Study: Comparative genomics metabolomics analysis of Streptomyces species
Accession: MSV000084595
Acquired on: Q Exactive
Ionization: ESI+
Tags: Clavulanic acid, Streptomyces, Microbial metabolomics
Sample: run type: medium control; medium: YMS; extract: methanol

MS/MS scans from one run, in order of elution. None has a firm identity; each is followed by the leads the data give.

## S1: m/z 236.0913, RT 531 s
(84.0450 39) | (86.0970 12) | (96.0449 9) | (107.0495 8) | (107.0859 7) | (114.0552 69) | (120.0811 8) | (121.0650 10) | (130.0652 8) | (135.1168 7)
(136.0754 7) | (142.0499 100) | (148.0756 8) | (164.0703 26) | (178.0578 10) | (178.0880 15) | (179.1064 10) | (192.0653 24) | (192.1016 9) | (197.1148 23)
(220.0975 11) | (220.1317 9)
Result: Tentative composition C12H14NO4+. Estimated probability 0.63.
Peaks: 84.0450 C4H6NO+; 96.0449 C5H6NO+; 107.0495 C7H7O+; 107.0859 C8H11+; 114.0552 C5H8NO2+; 120.0811 C8H10N+; 121.0650 C8H9O+; 130.0652 C9H8N+; 136.0754 C8H10NO+; 142.0499 C6H8NO3+ (loss of C6H6O); 148.0756 C9H10NO+ (loss of C3H4O3); 164.0703 C9H10NO2+ (loss of C3H4O2); 192.0653 C10H10NO3+ (loss of C2H4O); 192.1016 C11H14NO2+ (loss of CO2)

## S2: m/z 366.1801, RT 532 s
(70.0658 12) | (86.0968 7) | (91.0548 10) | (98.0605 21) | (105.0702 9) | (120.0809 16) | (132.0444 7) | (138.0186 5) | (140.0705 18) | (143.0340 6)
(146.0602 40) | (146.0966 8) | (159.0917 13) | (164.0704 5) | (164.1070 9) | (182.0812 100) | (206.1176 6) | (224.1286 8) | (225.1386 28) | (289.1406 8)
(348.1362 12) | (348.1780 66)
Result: Low-mass fragments fit 164.1070 C10H14NO+, 159.0917 C10H11N2+, 146.0966 C10H12N+, 143.0340 C6H7O4+, 140.0705 C7H10NO2+, 120.0809 C8H10N+, 105.0702 C8H9+, 98.0605 C5H8NO+, 91.0548 C7H7+, 86.0968 C5H12N+.

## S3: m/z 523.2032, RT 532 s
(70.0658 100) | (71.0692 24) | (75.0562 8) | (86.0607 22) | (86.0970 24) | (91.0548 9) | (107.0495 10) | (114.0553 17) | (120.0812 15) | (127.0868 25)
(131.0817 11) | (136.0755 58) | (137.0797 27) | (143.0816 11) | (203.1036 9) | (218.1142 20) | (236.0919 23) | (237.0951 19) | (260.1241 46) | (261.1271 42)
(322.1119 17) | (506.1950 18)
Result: Ion C23H31N4O10+, likely [M+H]+ of C23H30N4O10; structure open. Estimated probability 0.86.
Peaks: 70.0658 C4H8N+; 75.0562 C2H7N2O+; 86.0607 C4H8NO+; 86.0970 C5H12N+; 91.0548 C7H7+; 107.0495 C7H7O+; 114.0553 C5H8NO2+; 120.0812 C8H10N+; 127.0868 C6H11N2O+; 131.0817 C5H11N2O2+; 136.0755 C8H10NO+; 143.0816 C6H11N2O2+; 203.1036 C8H15N2O4+; 218.1142 C8H16N3O4+; 236.0919 C12H14NO4+; 260.1241 C10H18N3O5+; 261.1271 C19H17O+; 322.1119 C10H18N4O8+•
Chance of each structure for C23H30N4O10 [M+H]+: O=C(O)CCC(=O)NC(Cc1ccc(O)cc1)C(=O)NCC(=O)N1CCCC1C(=O)NC(CO)C(=O)O (in silico): 0.18; none of these: 0.82

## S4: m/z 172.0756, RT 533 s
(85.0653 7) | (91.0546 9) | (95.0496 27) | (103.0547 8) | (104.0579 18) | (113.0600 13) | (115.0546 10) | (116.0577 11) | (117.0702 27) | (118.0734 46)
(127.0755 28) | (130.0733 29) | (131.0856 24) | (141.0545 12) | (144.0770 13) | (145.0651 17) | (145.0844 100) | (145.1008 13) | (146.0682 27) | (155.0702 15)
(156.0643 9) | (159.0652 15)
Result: Tentative composition C11H10NO+. Another ion of the same compound would help confirm this. Some main peaks are unassigned, so the spectrum may be mixed.

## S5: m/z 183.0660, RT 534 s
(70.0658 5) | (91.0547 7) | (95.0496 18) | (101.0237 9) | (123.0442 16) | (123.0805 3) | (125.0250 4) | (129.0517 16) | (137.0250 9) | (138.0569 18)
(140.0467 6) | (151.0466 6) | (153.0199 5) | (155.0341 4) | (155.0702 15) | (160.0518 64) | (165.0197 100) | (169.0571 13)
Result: Tentative composition C9H11O4+. Some main peaks are unassigned, so the spectrum may be mixed.

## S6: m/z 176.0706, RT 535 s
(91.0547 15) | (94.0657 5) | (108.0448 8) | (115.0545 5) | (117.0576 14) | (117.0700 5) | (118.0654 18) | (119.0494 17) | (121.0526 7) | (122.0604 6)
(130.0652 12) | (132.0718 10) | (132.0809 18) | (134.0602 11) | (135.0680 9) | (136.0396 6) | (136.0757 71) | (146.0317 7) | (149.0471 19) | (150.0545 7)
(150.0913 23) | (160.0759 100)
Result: Ion formula C10H10NO2+; adduct and structure open. Estimated probability 1.00.
Peaks: 91.0547 C7H7+ (loss of C3H3NO2); 94.0657 C6H8N+ (loss of C4H2O2); 108.0448 C6H6NO+ (loss of C4H4O); 115.0545 C9H7+ (loss of CH3NO2); 117.0576 C8H7N+•; 117.0700 C9H9+ (loss of CHNO2); 118.0654 C8H8N+ (loss of C2H2O2); 119.0494 C8H7O+ (loss of C2H3NO); 122.0604 C7H8NO+ (loss of C3H2O); 130.0652 C9H8N+ (loss of CH2O2); 132.0809 C9H10N+ (loss of CO2); 134.0602 C8H8NO+ (loss of C2H2O); 136.0396 C7H6NO2+ (loss of C3H4); 149.0471 C8H7NO2+•; 150.0545 C8H8NO2+ (loss of C2H2)

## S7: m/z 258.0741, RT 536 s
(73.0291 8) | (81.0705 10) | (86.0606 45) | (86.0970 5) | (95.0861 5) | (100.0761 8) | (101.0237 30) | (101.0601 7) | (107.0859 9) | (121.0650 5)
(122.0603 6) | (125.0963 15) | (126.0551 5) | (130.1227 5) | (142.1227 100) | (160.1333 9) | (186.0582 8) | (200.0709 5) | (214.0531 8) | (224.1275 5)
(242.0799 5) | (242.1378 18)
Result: Low-mass fragments fit 122.0603 C7H8NO+, 107.0859 C8H11+, 101.0601 C5H9O2+, 101.0237 C4H5O3+, 100.0761 C5H10NO+, 95.0861 C7H11+, 86.0606 C4H8NO+, 81.0705 C6H9+.

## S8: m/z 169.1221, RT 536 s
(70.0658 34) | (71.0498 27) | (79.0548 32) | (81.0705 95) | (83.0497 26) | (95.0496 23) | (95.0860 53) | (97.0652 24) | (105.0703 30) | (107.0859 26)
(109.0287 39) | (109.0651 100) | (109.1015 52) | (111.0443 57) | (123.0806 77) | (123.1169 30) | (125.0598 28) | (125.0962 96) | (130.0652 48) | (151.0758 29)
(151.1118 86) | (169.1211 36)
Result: Precursor loses H2O to 151.1118, CH2O2 to 123.1169, C2H6O to 123.0806, C2H4O2 to 109.1015. Low-mass fragments fit 151.1118 C10H15O+, 125.0962 C8H13O+, 125.0598 C7H9O2+, 123.1169 C9H15+, 123.0806 C8H11O+, 111.0443 C6H7O2+, 109.1015 C8H13+, 109.0651 C7H9O+, 107.0859 C8H11+, 97.0652 C6H9O+, 95.0860 C7H11+, 95.0496 C6H7O+, 83.0497 C5H7O+, 81.0705 C6H9+, 79.0548 C6H7+.

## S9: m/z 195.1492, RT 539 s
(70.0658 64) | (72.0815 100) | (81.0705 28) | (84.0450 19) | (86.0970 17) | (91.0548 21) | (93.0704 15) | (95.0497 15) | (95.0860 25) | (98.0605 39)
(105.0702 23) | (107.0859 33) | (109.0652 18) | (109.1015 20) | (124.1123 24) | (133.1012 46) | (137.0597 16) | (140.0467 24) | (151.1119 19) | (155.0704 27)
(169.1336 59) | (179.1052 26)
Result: Tentative composition C11H19N2O+. A better scan would help confirm this. Estimated probability 0.89.
Peaks: 70.0658 C4H8N+; 72.0815 C4H10N+; 81.0705 C6H9+; 84.0450 C4H6NO+; 86.0970 C5H12N+; 91.0548 C7H7+; 93.0704 C7H9+; 95.0497 C6H7O+; 95.0860 C7H11+; 98.0605 C5H8NO+ (loss of C6H11N); 105.0702 C8H9+ (loss of C3H10N2O); 107.0859 C8H11+ (loss of C3H8N2O); 109.0652 C7H9O+ (loss of C4H10N2); 109.1015 C8H13+ (loss of C3H6N2O); 124.1123 C8H14N+ (loss of C3H5NO); 133.1012 C10H13+ (loss of CH6N2O); 151.1119 C10H15O+ (loss of CH4N2); 169.1336 C9H17N2O+ (loss of C2H2)

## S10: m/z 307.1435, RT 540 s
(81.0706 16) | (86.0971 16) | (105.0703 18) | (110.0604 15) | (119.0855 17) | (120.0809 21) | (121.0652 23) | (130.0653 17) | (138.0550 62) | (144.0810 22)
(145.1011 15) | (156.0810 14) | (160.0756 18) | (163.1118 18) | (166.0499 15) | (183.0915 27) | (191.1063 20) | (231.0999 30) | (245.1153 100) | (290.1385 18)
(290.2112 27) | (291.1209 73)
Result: Reads as calcium adduct ion (CaC13H26NO3Na+). Estimated probability 0.52.

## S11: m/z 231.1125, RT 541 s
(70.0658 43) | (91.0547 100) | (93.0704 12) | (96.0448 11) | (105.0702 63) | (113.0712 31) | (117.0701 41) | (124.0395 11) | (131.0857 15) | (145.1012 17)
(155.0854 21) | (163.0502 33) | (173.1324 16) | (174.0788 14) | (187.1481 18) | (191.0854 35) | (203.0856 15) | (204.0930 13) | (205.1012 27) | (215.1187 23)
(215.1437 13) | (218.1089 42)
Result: Tentative composition C13H15N2O2+. A better scan would help confirm this. Estimated probability 0.80.
Peaks: 70.0658 C4H8N+; 91.0547 C7H7+; 93.0704 C7H9+; 96.0448 C5H6NO+; 105.0702 C8H9+; 113.0712 C5H9N2O+; 117.0701 C9H9+; 124.0395 C6H6NO2+; 131.0857 C10H11+; 145.1012 C11H13+ (loss of C2H2N2O2); 155.0854 C12H11+ (loss of CH4N2O2); 163.0502 C8H7N2O2+ (loss of C5H8); 174.0788 C10H10N2O+•

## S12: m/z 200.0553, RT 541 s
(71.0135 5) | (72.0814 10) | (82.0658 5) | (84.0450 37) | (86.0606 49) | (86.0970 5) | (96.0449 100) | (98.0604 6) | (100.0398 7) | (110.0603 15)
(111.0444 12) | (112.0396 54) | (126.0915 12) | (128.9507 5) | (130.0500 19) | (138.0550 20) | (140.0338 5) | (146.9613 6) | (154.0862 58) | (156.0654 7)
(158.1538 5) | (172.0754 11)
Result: [M+H]+ of C8H9NO5; a weak lead is Clavulanic acid, O=C(O)C1C(=CCO)OC2CC(=O)N21 or something close to it. Estimated probability 0.65.
Peaks: 71.0135 C3H3O2+; 82.0658 C5H8N+; 84.0450 C4H6NO+; 86.0606 C4H8NO+; 96.0449 C5H6NO+; 98.0604 C5H8NO+; 100.0398 C4H6NO2+; 110.0603 C6H8NO+ (loss of C2H2O4); 111.0444 C6H7O2+ (loss of C2H3NO3); 112.0396 C5H6NO2+ (loss of C3H4O3); 130.0500 C5H8NO3+ (loss of C3H2O2); 138.0550 C7H8NO2+ (loss of CH2O3); 140.0338 C6H6NO3+ (loss of C2H4O2); 156.0654 C7H10NO3+ (loss of CO2)
Chance of each structure for C8H9NO5 [M+H]+: Clavulanic acid, O=C(O)C1C(=CCO)OC2CC(=O)N21: 0.45; 2-(prop-2-ynoylamino)pentanedioic acid, C#CC(=O)NC(CCC(=O)O)C(=O)O: 0.25; none of these: 0.30

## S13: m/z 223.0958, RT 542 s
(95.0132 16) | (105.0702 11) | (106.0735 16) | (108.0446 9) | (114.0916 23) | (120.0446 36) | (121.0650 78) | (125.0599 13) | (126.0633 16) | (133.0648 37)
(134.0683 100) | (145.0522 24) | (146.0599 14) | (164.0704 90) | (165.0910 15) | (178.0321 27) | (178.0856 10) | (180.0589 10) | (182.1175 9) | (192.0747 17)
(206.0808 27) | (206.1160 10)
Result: Tentative composition C12H15O4+. A better scan would help confirm this. Some main peaks are unassigned, so the spectrum may be mixed.

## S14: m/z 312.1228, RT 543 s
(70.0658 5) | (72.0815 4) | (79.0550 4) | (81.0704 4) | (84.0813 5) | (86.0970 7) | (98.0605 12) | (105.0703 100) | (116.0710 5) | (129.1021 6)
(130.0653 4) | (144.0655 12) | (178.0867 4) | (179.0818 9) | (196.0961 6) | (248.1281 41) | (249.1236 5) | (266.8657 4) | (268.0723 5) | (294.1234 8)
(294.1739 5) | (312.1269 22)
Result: Formula candidates: C18H18NO4+ (58% of fragment height). Assuming C18H18NO4+: main product ions: 144.0655 C6H10NO3+, 130.0653 C9H8N+, 116.0710 C5H10NO2+, 105.0703 C8H9+, 98.0605 C5H8NO+, 84.0813 C5H10N+, 81.0704 C6H9+, 70.0658 C4H8N+.

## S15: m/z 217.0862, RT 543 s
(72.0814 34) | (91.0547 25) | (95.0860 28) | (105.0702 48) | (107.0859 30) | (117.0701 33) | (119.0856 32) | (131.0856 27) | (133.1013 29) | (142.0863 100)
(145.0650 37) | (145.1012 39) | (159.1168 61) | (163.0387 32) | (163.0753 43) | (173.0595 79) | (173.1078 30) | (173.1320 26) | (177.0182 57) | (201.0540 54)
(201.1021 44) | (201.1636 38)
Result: Precursor loses C3H2O3 to 131.0856. Low-mass fragments fit 145.1012 C11H13+, 142.0863 C7H12NO2+, 131.0856 C10H11+, 119.0856 C9H11+, 117.0701 C9H9+, 107.0859 C8H11+, 105.0702 C8H9+, 95.0860 C7H11+, 91.0547 C7H7+.
